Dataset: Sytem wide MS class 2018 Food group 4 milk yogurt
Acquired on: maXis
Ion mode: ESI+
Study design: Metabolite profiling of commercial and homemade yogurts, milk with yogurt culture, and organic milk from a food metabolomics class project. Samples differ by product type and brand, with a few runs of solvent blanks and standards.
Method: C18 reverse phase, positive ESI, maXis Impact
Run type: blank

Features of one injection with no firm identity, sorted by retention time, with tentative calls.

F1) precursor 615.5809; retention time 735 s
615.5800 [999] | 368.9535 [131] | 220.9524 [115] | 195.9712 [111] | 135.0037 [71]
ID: Reads as inorganic or metal-containing ion. (p = 0.80)

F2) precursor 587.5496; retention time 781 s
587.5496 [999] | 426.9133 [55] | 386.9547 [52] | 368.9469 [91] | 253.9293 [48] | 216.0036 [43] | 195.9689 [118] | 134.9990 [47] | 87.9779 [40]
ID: The ion is C36H72N2NaO2+. This ion alone may not settle the call.

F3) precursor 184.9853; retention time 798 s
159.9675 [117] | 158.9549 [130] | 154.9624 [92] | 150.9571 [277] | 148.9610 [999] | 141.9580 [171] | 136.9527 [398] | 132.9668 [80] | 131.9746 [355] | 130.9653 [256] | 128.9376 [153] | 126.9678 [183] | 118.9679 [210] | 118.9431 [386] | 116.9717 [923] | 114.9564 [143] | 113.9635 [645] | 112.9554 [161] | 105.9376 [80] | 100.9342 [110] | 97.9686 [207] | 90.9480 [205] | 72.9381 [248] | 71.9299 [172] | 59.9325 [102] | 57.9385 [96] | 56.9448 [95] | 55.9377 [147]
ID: Reads as inorganic or metal-containing ion. (p = 0.80)

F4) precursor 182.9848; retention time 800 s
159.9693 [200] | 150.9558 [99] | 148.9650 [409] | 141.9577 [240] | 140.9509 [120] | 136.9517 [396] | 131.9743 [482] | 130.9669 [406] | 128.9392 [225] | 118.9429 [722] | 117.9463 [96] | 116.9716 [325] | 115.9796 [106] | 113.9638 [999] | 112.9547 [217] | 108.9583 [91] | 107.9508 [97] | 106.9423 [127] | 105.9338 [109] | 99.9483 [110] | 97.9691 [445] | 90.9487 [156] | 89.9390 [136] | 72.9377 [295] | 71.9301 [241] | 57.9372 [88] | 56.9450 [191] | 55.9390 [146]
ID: Reads as inorganic or metal-containing ion. (p = 0.80)
